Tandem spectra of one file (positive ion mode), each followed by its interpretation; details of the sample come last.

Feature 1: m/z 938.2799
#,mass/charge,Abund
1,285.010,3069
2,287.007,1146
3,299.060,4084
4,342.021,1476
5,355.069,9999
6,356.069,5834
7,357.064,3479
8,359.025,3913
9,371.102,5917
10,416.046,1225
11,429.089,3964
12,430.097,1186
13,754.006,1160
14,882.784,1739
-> Reads as siloxane background ion. A better scan would help confirm this. Elutes at 10.0 min.

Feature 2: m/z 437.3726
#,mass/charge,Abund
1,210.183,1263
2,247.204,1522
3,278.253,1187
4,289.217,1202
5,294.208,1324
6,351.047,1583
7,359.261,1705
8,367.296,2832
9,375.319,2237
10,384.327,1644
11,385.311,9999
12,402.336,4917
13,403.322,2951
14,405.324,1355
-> Precursor loses H2O + NH3 to 402.336. Ranked ion formulas (unconfirmed): C26H49N2O3+, score 0.11. Elutes at 6.6 min.

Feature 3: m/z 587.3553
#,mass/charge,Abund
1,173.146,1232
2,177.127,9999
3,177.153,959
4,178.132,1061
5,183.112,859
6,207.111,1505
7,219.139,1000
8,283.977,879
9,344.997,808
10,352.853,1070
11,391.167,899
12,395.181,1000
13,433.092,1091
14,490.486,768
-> [M+H]+ of C34H50O8; a weak lead is Cc1cc(CCC(=O)OCCOCCOCCOC(=O)CCc2cc(C)c(O)c(C(C)(C)C)c2)cc(C(C)(C)C)c1O or something close to it. A better scan would help confirm this. Elutes at 7.5 min.
Structure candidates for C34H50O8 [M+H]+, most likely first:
  Cc1cc(CCC(=O)OCCOCCOCCOC(=O)CCc2cc(C)c(O)c(C(C)(C)C)c2)cc(C(C)(C)C)c1O: 0.35
  other: 0.65
Assigned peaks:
  177.127 C12H17O+

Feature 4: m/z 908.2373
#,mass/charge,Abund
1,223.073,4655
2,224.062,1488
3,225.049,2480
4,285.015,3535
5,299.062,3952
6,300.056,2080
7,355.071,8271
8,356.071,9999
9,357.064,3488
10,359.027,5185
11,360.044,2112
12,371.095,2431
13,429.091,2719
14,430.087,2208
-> Reads as siloxane background ion. A better scan would help confirm this. Elutes at 9.9 min.

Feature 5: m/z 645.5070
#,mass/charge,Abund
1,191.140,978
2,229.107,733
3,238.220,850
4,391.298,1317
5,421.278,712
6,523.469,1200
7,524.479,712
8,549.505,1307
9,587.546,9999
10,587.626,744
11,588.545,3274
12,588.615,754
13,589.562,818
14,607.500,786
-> Ion formula probably C40H69O6+. Some main peaks are unassigned, so the spectrum may be mixed. Elutes at 9.7 min.

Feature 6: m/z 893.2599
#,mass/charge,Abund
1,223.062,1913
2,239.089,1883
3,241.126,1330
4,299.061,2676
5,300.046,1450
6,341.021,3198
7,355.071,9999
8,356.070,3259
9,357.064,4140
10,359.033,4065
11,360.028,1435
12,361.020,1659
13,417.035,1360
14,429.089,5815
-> Reads as siloxane background ion. A better scan would help confirm this. Elutes at 10.5 min.

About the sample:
Acquired on: maXis
Run type: standard
Method: C18 reversed phase, ESI, maXis Q-TOF
Title: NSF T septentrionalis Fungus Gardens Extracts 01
